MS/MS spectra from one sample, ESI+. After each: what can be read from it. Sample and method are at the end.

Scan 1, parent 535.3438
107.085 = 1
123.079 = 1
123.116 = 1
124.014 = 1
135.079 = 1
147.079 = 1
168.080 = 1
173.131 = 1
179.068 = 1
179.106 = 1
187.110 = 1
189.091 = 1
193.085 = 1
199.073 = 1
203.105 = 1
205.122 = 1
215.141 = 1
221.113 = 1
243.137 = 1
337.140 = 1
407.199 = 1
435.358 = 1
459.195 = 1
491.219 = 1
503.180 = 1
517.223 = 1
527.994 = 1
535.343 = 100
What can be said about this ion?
The ion is C25H52NaO10+. This ion alone may not settle the call. Retention time: 7.5 min.

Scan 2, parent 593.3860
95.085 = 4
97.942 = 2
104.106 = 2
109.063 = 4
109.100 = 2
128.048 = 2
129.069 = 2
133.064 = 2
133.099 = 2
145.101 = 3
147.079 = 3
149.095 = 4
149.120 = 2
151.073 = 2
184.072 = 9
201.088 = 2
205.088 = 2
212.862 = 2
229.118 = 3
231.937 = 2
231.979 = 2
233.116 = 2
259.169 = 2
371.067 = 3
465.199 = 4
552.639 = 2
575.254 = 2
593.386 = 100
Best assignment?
By mass alone: 149.095 C10H13O+, 145.101 C11H13+, 129.069 C10H9+, 109.100 C8H13+, 104.106 C5H14NO+, 95.085 C7H11+. Commonly read as 104.106 (choline), though other structures fit. No confident formula. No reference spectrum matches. Retention time: 8.6 min.

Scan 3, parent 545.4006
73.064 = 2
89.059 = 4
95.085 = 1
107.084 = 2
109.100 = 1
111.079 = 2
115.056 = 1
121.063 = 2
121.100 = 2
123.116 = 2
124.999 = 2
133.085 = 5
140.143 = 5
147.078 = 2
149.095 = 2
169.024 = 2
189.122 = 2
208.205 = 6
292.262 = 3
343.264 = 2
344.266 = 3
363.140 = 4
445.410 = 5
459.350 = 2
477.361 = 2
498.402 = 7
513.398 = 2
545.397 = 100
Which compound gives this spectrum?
By mass alone: 149.095 C10H13O+, 140.143 C9H18N+, 133.085 C6H13O3+, 121.100 C9H13+, 109.100 C8H13+, 95.085 C7H11+, 89.059 C4H9O2+, 73.064 C4H9O+. Commonly read as 133.085 (polyethylene glycol unit), 89.059 (polyethylene glycol unit), though other structures fit. No confident formula. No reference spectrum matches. Retention time: 8.3 min.

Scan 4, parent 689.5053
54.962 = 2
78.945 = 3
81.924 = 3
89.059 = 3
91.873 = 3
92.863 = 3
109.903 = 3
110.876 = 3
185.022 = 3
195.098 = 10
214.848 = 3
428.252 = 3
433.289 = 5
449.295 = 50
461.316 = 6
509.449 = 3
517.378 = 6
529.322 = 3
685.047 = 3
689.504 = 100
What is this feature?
Ion C38H70N2NaO7+, likely [M+Na]+ of C38H70N2O7; structure open. This scan alone may not settle the call. Estimated probability 0.90. Retention time: 12.7 min.
Structure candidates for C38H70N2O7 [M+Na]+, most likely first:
- COC(=O)C(CO)NC(=O)CNC(=O)CC(CCCCCCCCCCCC(C)C)OC(=O)CCC=CCCCCCCCC(C)C, p=30%
- CCCCCC=CCCCCCCCC(=O)OC(CCCCCCCCC)CCCCCCCC(=O)NCC(=O)NC(CO)C(=O)O, p=9%
- CC(C)CCCCCCCC=CCCC(=O)OC(CCCCCCCCCCCC(C)C)CC(=O)NCCC(=O)NC(CO)C(=O)O (in silico), p=3%
- something else, p=58%
Peak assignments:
- 195.098 C9H16NaO3+
- 449.295 C23H42N2NaO5+
- 461.316 C21H46N2NaO7+
- 517.378 C25H54N2NaO7+ (C13H16 lost)
- 689.504 C38H70N2NaO7+ precursor

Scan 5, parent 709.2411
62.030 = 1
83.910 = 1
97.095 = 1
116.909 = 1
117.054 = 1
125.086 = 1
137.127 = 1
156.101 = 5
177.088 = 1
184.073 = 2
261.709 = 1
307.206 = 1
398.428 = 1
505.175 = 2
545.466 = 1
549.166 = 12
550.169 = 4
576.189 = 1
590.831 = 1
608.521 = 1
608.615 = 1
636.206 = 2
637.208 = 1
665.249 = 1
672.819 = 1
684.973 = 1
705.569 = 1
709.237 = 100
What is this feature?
By mass alone: 156.101 C8H14NO2+, 117.054 C5H9O3+. No confident formula. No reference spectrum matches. Retention time: 7.1 min.

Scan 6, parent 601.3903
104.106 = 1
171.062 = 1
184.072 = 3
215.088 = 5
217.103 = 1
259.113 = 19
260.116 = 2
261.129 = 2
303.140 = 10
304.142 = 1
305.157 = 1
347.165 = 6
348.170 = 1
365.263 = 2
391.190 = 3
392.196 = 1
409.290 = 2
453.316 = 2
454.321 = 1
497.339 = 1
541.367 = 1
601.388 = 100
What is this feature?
By mass alone: 104.106 C5H14NO+. No confident formula. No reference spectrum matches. Retention time: 8.8 min.

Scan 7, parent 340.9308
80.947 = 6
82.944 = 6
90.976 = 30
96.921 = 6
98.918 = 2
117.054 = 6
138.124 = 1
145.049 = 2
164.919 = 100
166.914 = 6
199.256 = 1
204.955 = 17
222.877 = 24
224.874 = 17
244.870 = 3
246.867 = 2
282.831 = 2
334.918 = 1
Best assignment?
Reads as inorganic or metal-containing ion. Estimated probability 0.80. Retention time: 0.6 min.

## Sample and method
Source given for the study: environmental samples
Instrument: LTQ Orbitrap Elite
Material: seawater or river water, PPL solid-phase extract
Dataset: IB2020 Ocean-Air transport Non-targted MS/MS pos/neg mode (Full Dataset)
